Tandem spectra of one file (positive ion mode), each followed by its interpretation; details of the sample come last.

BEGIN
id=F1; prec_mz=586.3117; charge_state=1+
356.1459 = 100 "C15H22N3O7+"
227.1031 = 86 "C10H15N2O4+"
199.1080 = 47 "C9H15N2O3+"
455.2146 = 35 "C20H31N4O8+ loss of C6H13NO2"
129.1025 = 35
427.2197 = 20 "C19H31N4O7+ loss of C7H13NO3"
263.0879 = 19 "C9H15N2O7+"
110.0715 = 19 "C5H8N3+"
586.3109 = 19 "C26H44N5O10+ precursor"
132.1022 = 19 "C6H14NO2+"
229.1190 = 14 "C10H17N2O4+"
201.1234 = 14 "C9H17N2O3+"
244.1661 = 14 "C11H22N3O3+"
344.1827 = 13 "C15H26N3O6+"
END
Likely formula C26H43N5O10 ([M+H]+, ion C26H44N5O10+). Retention 2.4 min.

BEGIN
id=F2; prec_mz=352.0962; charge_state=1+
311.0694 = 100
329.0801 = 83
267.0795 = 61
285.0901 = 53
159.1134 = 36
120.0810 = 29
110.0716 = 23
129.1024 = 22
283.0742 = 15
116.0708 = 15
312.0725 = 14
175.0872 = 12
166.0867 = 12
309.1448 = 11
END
Low-mass fragments fit 166.0867 C9H12NO2+, 116.0708 C5H10NO2+, 110.0716 C5H8N3+. Commonly read as 110.0716 (histidine immonium), though other structures fit. No confident formula. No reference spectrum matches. Retention 2.4 min.

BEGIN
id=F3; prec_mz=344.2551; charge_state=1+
199.1808 = 100 "C11H23N2O+ loss of C6H11NO3"
227.1759 = 21 "C12H23N2O2+ loss of C5H11NO2"
231.1708 = 12 "C11H23N2O3+ loss of C6H11NO"
200.1844 = 6
247.1083 = 4
END
Tentatively Ile-Leu-Val, CCC(C)C(N)C(=O)NC(CC(C)C)C(=O)NC(C(=O)O)C(C)C or a related isomer (C17H33N3O4, [M+H]+). Retention 2.4 min.
Possible structures for C17H33N3O4 [M+H]+ (probability): Leu-Leu-Val, CC(C)CC(N)C(=O)NC(CC(C)C)C(=O)NC(C(=O)O)C(C)C, p=0.05; Ile-Ile-Val, CCC(C)C(N)C(=O)NC(C(=O)NC(C(=O)O)C(C)C)C(C)CC, p=0.05; Ile-Leu-Val, CCC(C)C(N)C(=O)NC(CC(C)C)C(=O)NC(C(=O)O)C(C)C, p=0.04; Leu-Ile-Val, CCC(C)C(NC(=O)C(N)CC(C)C)C(=O)NC(C(=O)O)C(C)C, p=0.03; none of these, p=0.83

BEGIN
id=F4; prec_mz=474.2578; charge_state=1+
286.1406 = 100 "C12H20N3O5+ loss of C8H16N2O3"
258.1454 = 77 "C11H20N3O4+"
189.1236 = 50 "C8H17N2O3+"
129.1024 = 46
212.0922 = 38 "C10H14NO4+"
371.2295 = 26 "C17H31N4O5+ loss of C3H5NO3"
147.1131 = 25 "C6H15N2O2+"
241.1188 = 21 "C11H17N2O4+"
246.1817 = 21 "C11H24N3O3+"
228.1236 = 20
130.0865 = 14 "C6H12NO2+"
110.0715 = 14 "C5H8N3+"
240.1345 = 13 "C11H18N3O3+"
173.0559 = 12 "C6H9N2O4+"
END
Likely formula C20H35N5O8 ([M+H]+, ion C20H36N5O8+). Retention 2.4 min.

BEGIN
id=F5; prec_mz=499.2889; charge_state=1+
385.2566 = 100 "C17H33N6O4+ loss of C5H6O3"
499.2883 = 30 "C22H39N6O7+ precursor"
175.1193 = 18 "C6H15N4O2+"
386.2599 = 13
212.0921 = 7 "C10H14NO4+"
129.1025 = 5
END
Tentative composition C22H39N6O7+. Retention 2.5 min.

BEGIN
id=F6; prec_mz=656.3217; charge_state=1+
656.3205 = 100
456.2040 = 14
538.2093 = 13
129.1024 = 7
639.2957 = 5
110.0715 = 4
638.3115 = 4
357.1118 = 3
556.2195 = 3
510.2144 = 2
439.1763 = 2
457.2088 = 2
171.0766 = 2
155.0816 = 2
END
Losses from the precursor: NH3 to 639.2957, H2O to 638.3115. Ranked ion formulas (unconfirmed): C32H43FN7O7+ (score 0.86, explains 100%). Assuming C32H43FN7O7+: fragments: 639.2957 C32H40FN6O7+, 638.3115 C32H41FN7O6+, 556.2195 C27H31FN5O7+, 538.2093 C27H29FN5O6+, 456.2040 C23H27FN5O4+, 171.0766 C7H11N2O3+, 155.0816 C7H11N2O2+. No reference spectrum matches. Retention 2.5 min.

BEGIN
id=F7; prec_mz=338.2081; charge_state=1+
167.1545 = 100 "C10H19N2+ loss of C7H9NO4"
223.1445 = 84 "C12H19N2O2+ loss of C5H9NO2"
195.1494 = 80 "C11H19N2O+ loss of C6H9NO3"
128.0708 = 14 "C6H10NO2+"
241.1550 = 11 "C12H21N2O3+ loss of C5H7NO"
224.1479 = 7
338.2076 = 6 "C17H28N3O4+ precursor"
168.1578 = 6
196.1529 = 6
END
Likely formula C17H27N3O4 ([M+H]+, ion C17H28N3O4+). Retention 2.5 min.

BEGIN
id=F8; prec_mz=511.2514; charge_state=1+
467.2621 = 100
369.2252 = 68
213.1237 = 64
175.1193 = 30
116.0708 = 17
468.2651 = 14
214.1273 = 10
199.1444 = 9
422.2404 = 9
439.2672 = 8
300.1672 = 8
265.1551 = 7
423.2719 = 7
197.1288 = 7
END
Losses from the precursor: CO2 to 467.2621. Low-mass fragments fit 116.0708 C5H10NO2+. No confident formula. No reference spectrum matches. Retention 2.5 min.

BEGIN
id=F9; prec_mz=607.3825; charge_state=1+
213.1238 = 100 "C10H17N2O3+"
296.1975 = 83 "C15H26N3O3+"
197.1288 = 34 "C10H17N2O2+"
395.2662 = 22 "C20H35N4O4+"
367.2712 = 20 "C19H35N4O3+"
169.1338 = 12 "C9H17N2O+"
297.2010 = 8
214.1274 = 6
116.0708 = 6 "C5H10NO2+"
312.1920 = 4 "C15H26N3O4+"
129.1026 = 4
END
Tentatively CC(C)C(NC(=O)C1CCCN1)C(=O)NC(C(=O)NC(C(=O)N1CCCC1C(=O)N1CCCC1C(=O)O)C(C)C)C(C)C or a related isomer (C30H50N6O7, [M+H]+). Class: Polypeptides. Retention 2.5 min.
Possible structures for C30H50N6O7 [M+H]+ (probability): CC(C)C(NC(=O)C1CCCN1)C(=O)NC(C(=O)NC(C(=O)N1CCCC1C(=O)N1CCCC1C(=O)O)C(C)C)C(C)C, p=0.65; CC(C)C(N)C(=O)N1CCCC1C(=O)NC(C(=O)NC(C(=O)N1CCCC1C(=O)N1CCCC1C(=O)O)C(C)C)C(C)C (in silico), p=0.04; none of these, p=0.31

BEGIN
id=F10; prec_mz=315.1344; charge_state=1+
269.1288 = 100 "C16H17N2O2+ loss of CH2O2"
315.1344 = 54 "C17H19N2O4+ precursor"
269.1501 = 23
270.1334 = 19
184.0608 = 15 "C8H10NO4+ loss of C9H9N"
252.0870 = 13
138.0552 = 11 "C7H8NO2+ loss of C10H11NO2"
270.0978 = 11
180.1023 = 9 "C10H14NO2+ loss of C7H5NO2"
120.0810 = 7
298.1297 = 6
132.1023 = 6
227.1394 = 6
163.0505 = 6 "C8H7N2O2+ loss of C9H12O2"
END
Likely formula C17H18N2O4 ([M+H]+, ion C17H19N2O4+). This scan alone may not settle the call. Retention 2.5 min.

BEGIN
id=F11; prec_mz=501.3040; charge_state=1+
501.3041 = 100 "C22H41N6O7+ precursor"
387.2725 = 25 "C17H35N6O4+ loss of C5H6O3"
175.1193 = 24 "C6H15N4O2+"
201.1390 = 14 "C13H17N2+"
257.1613 = 11 "C11H21N4O3+"
257.1290 = 9 "C15H17N2O2+"
129.1024 = 8
229.1344 = 7 "C14H17N2O+"
228.1237 = 6
257.1139 = 3
142.0978 = 3 "C6H12N3O+"
116.0709 = 3 "C5H10NO2+"
132.0810 = 3 "C9H10N+"
388.2758 = 3
END
Likely formula C22H40N6O7 ([M+H]+, ion C22H41N6O7+). This scan alone may not settle the call. Retention 2.5 min.

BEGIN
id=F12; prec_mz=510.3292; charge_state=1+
213.1238 = 100 "C10H17N2O3+"
467.2624 = 24
187.1081 = 23 "C8H15N2O3+"
296.1974 = 21 "C15H26N3O3+"
197.1288 = 18 "C10H17N2O2+"
199.1445 = 17 "C10H19N2O2+"
369.2252 = 13 "C18H31N3O5+•"
297.1449 = 9 "C14H21N2O5+"
116.0709 = 9 "C5H10NO2+"
169.1339 = 7 "C9H17N2O+"
175.1194 = 7 "C6H15N4O2+"
214.1272 = 6
129.1025 = 6
110.0714 = 5 "C5H8N3+"
END
Tentatively CC(C)C(N)C(=O)NC(C(=O)NC(C(=O)N1CCCC1C(=O)N1CCCC1C(=O)O)C(C)C)C(C)C or a related isomer (C25H43N5O6, [M+H]+). Retention 2.6 min.
Possible structures for C25H43N5O6 [M+H]+ (probability): CC(C)C(N)C(=O)NC(C(=O)NC(C(=O)N1CCCC1C(=O)N1CCCC1C(=O)O)C(C)C)C(C)C, p=0.27; none of these, p=0.73

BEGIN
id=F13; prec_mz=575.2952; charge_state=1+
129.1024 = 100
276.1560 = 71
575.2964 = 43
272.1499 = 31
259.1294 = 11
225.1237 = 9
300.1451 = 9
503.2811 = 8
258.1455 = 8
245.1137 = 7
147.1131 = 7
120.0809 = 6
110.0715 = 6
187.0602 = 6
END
Low-mass fragments fit 147.1131 C6H15N2O2+, 110.0715 C5H8N3+. Ranked ion formulas (unconfirmed): C24H44N6O8P+ (score 0.09, explains 97%). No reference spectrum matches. Retention 2.6 min.

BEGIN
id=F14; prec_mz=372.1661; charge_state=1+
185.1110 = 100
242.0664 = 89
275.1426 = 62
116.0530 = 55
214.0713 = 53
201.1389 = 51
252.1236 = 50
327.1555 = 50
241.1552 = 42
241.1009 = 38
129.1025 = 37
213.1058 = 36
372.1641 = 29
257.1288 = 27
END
The ion is C17H26NO8+. This scan alone may not settle the call. Some main peaks are unassigned, so the spectrum may be mixed. Retention 2.6 min.

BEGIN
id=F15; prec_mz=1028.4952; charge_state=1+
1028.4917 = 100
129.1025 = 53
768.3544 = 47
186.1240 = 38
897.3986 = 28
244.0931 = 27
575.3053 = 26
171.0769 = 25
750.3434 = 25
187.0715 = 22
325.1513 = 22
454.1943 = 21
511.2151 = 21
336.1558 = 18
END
Low-mass fragments fit 171.0769 C7H11N2O3+. No confident formula. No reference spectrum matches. Retention 2.6 min.

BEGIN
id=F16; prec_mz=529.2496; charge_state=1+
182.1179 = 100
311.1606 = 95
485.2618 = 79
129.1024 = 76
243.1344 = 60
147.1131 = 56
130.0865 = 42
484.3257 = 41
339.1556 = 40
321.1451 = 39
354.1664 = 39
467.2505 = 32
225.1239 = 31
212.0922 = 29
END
Low-mass fragments fit 147.1131 C6H15N2O2+, 130.0865 C6H12NO2+. No confident formula. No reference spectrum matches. Retention 2.6 min.

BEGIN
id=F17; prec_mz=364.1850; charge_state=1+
364.1850 = 100 "C16H27N3NaO5+ precursor"
265.1165 = 37 "C11H18N2NaO4+ loss of C5H9NO"
171.1495 = 22 "C9H19N2O+ loss of C7H8NNaO4"
247.1058 = 18 "C11H16N2NaO3+ loss of C5H11NO2"
140.0684 = 16 "C5H11NNaO2+"
219.1109 = 7 "C10H16N2NaO2+ loss of C6H11NO3"
199.1444 = 6 "C10H19N2O2+ loss of C6H8NNaO3"
120.0809 = 4
251.1372 = 4 "C11H20N2NaO3+ loss of C5H7NO2"
129.1024 = 4
110.0715 = 3 "C5H8N3+"
166.0865 = 3 "C9H12NO2+ loss of C7H15N2NaO3"
216.1022 = 3 "C13H14NO2+ loss of C3H13N2NaO3"
302.1609 = 2
END
Likely formula C16H27N3O5 ([M+Na]+, ion C16H27N3NaO5+). Retention 2.7 min.

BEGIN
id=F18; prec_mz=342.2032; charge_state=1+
183.1494 = 100 "C10H19N2O+ loss of C6H9NO4"
197.1287 = 40 "C10H17N2O2+ loss of C6H11NO3"
118.0864 = 40 "C5H12NO2+"
211.1443 = 34 "C11H19N2O2+ loss of C5H9NO3"
245.1863 = 9 "C12H25N2O3+ loss of C4H3NO2"
129.0660 = 6 "C5H9N2O2+"
184.1528 = 5
END
Tentative composition C16H28N3O5+. This ion alone may not settle the call. Retention 2.7 min.

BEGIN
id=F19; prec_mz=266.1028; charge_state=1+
120.0809 = 100
202.0864 = 42 "C12H12NO2+ loss of CH2O2 + H2O"
166.0865 = 40 "C9H12NO2+ loss of C4H4O3"
220.0972 = 13 "C12H14NO3+ loss of CH2O2"
101.0235 = 11 "C4H5O3+ loss of C9H11NO2"
248.0921 = 9 "C13H14NO4+ loss of H2O"
230.0815 = 7 "C13H12NO3+ loss of 2 H2O"
121.0842 = 6
167.0899 = 5
END
[M+H]+ of C13H15NO5, probably N-succinyl-phenylalanine, O=C(O)CCC(=O)NC(Cc1ccccc1)C(=O)O. Retention 2.7 min.
Possible structures for C13H15NO5 [M+H]+ (probability): N-succinyl-phenylalanine, O=C(O)CCC(=O)NC(Cc1ccccc1)C(=O)O, p=0.74; none of these, p=0.26

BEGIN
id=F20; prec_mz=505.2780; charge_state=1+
461.2878 = 100 "C23H37N6O4+ loss of CO2"
175.1192 = 45 "C6H15N4O2+"
259.1809 = 28 "C16H23N2O+"
462.2906 = 19
287.1758 = 11 "C17H23N2O2+"
156.0771 = 8 "C6H10N3O2+"
158.0926 = 7 "C6H12N3O2+"
233.1653 = 7 "C14H21N2O+"
146.0966 = 7 "C10H12N+"
129.1023 = 7
400.2351 = 7 "C21H30N5O3+ loss of C3H7NO3"
331.1773 = 6 "C17H23N4O3+ loss of C7H14N2O3"
444.2608 = 6 "C23H34N5O4+ loss of CH3NO2"
110.0714 = 6 "C5H8N3+"
END
Likely formula C24H36N6O6 ([M+H]+, ion C24H37N6O6+). Retention 2.7 min.

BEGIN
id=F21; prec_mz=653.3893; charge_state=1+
245.1136 = 100 "C10H17N2O5+"
169.1339 = 26 "C9H17N2O+"
310.2129 = 17 "C16H28N3O3+"
197.1287 = 17 "C10H17N2O2+"
213.1602 = 14 "C11H21N2O2+"
129.1024 = 8
185.1651 = 5 "C10H21N2O+"
441.2350 = 5 "C20H33N4O7+"
246.1175 = 5
110.0713 = 5 "C5H8N3+"
296.1970 = 4 "C15H26N3O3+"
END
Tentatively CC(C)CC(NC(=O)C(N)C(C)C)C(=O)N1CCCC1C(=O)NC(C(=O)N1CCCC1C(=O)NC(CCC(=O)O)C(=O)O)C(C)C or a related isomer (C31H52N6O9, [M+H]+). Retention 2.7 min.
Possible structures for C31H52N6O9 [M+H]+ (probability): CC(C)CC(NC(=O)C(N)C(C)C)C(=O)N1CCCC1C(=O)NC(C(=O)N1CCCC1C(=O)NC(CCC(=O)O)C(=O)O)C(C)C, p=0.56; none of these, p=0.44

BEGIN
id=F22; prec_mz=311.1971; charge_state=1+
311.1971 = 100 "C16H27N2O4+ precursor"
196.1209 = 15 "C10H16N2O2+•"
265.1914 = 6 "C15H25N2O2+ loss of CH2O2"
154.0740 = 3 "C7H10N2O2+•"
212.0921 = 2 "C10H14NO4+ loss of C6H13N"
120.0809 = 1
166.0866 = 1 "C9H12NO2+ loss of C7H15NO2"
129.1025 = 1
210.1367 = 1
110.0714 = 1
197.1248 = 1
138.0916 = 1 "C8H12NO+ loss of C8H15NO3"
184.0973 = 1 "C9H14NO3+ loss of C7H13NO"
265.1189 = 1
END
Likely formula C16H26N2O4 ([M+H]+, ion C16H27N2O4+). Retention 2.7 min.

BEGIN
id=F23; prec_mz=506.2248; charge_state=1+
156.0771 = 100 "C6H10N3O2+"
166.0866 = 85 "C9H12NO2+"
110.0714 = 71 "C5H8N3+"
461.2878 = 64
462.2356 = 60 "C22H32N5O6+ loss of CO2"
279.1708 = 53 "C15H23N2O3+"
175.1193 = 46 "C6H15N4O2+"
331.1408 = 46 "C16H19N4O4+ loss of C7H13NO4"
462.2897 = 41
303.1455 = 37 "C15H19N4O3+"
194.0815 = 29 "C10H12NO3+"
307.1655 = 27 "C16H23N2O4+ loss of C7H9N3O4"
129.1024 = 24
506.2246 = 23 "C23H32N5O8+ precursor"
END
Likely formula C23H31N5O8 ([M+H]+, ion C23H32N5O8+). This scan alone may not settle the call. Retention 2.7 min.
Possible structures for C23H31N5O8 [M+H]+ (probability): CC(=O)NC(CO)C(=O)NC(CC(N)=O)C(=O)N1CCCC1C(=O)NC(Cc1ccccc1)C(=O)O (in silico), p=0.12; none of these, p=0.88

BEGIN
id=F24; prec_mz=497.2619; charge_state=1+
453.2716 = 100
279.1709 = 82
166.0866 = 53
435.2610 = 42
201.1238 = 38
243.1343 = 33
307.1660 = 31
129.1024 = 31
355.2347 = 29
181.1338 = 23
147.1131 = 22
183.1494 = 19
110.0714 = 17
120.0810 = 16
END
Losses from the precursor: CO2 to 453.2716. Low-mass fragments fit 166.0866 C9H12NO2+, 147.1131 C6H15N2O2+, 110.0714 C5H8N3+. Commonly read as 110.0714 (histidine immonium), though other structures fit. No confident formula. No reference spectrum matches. Retention 2.8 min.

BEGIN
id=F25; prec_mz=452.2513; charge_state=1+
234.1242 = 100 "C12H16N3O2+"
249.1715 = 88 "C13H21N4O+"
277.1665 = 39 "C14H21N4O2+ loss of C7H13NO4"
295.1771 = 37 "C14H23N4O3+ loss of C7H11NO3"
110.0715 = 11 "C5H8N3+"
408.2613 = 11 "C20H34N5O4+ loss of CO2"
347.2086 = 7 "C18H27N4O3+ loss of C3H7NO3"
269.1614 = 7 "C12H21N4O3+ loss of C9H13NO3"
250.1753 = 6
235.1279 = 6
136.0872 = 6 "C7H10N3+"
164.0822 = 4 "C8H10N3O+"
END
Tentative composition C21H34N5O6+. Retention 2.8 min.

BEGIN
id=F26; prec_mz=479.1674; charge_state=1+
319.1295 = 100 "C16H19N2O5+ loss of C6H8O5"
369.1454 = 96 "C20H21N2O5+ loss of C2H6O5"
415.1509 = 88 "C21H23N2O7+ loss of CH2O2 + H2O"
301.1190 = 65 "C16H17N2O4+ loss of C6H10O6"
256.0973 = 39 "C15H14NO3+"
366.2146 = 31
302.1029 = 30 "C16H16NO5+ loss of C6H11NO5"
190.0866 = 30 "C11H12NO2+"
235.1194 = 29
120.0810 = 22
433.1613 = 18 "C21H25N2O8+ loss of CH2O2"
365.1353 = 18 "C17H21N2O7+ loss of C5H6O3"
387.1559 = 16 "C20H23N2O6+ loss of C2H4O4"
204.1023 = 15 "C12H14NO2+"
END
Likely formula C22H26N2O10 ([M+H]+, ion C22H27N2O10+). This scan alone may not settle the call. Retention 2.8 min.

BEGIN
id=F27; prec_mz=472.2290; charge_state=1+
212.0921 = 100 "C10H14NO4+"
158.0968 = 16 "C11H12N+"
302.1716 = 14 "C13H24N3O5+ loss of C8H10O4"
184.0971 = 13 "C9H14NO3+"
298.1919 = 13 "C18H24N3O+ loss of C3H10O8"
185.1077 = 11 "C12H13N2+"
427.3036 = 10
314.2193 = 10
129.1024 = 8
213.0950 = 6
428.3065 = 6
196.0760 = 5 "C13H10NO+"
325.1764 = 5 "C16H25N2O5+ loss of C5H9NO4"
253.1661 = 5
END
Likely formula C21H33N3O9 ([M+H]+, ion C21H34N3O9+). Retention 2.9 min.

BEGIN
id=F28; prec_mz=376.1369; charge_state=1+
376.1372 = 100 "C17H23NNaO7+ precursor"
262.1055 = 55 "C12H17NNaO4+ loss of C5H6O3"
120.0809 = 5
263.1093 = 4
228.1236 = 4 "C11H18NO4+ loss of C6H5NaO3"
263.1385 = 3
188.0708 = 3 "C11H10NO2+ loss of C6H13NaO5"
212.1031 = 3
129.1023 = 3
182.1179 = 3 "C10H16NO2+ loss of C7H7NaO5"
244.0821 = 3 "C10H14NO6+ loss of C7H9NaO"
180.0657 = 3 "C9H10NO3+ loss of C8H13NaO4"
102.0551 = 3 "C4H8NO2+"
259.0720 = 3
END
Tentative composition C17H23NNaO7+. Retention 2.9 min.

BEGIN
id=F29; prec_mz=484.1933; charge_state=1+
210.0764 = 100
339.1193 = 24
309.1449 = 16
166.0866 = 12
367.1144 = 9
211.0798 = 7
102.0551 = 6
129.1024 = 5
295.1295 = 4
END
Low-mass fragments fit 166.0866 C9H12NO2+, 102.0551 C4H8NO2+. Ranked ion formulas (unconfirmed): C21H30N3O10+ (score 0.14, explains 97%). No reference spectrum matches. Retention 2.9 min.

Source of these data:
Organism or sample type: Streptomyces sp. BK215
Mass spectrometer: Q Exactive
Material: culture supernatant
Extract: methanol-water (1:1)
Strain: Streptomyces sp. BK215
Method: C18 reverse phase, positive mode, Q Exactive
Medium: R2A
Project: Populus trees 153 microbial isolates
Accession: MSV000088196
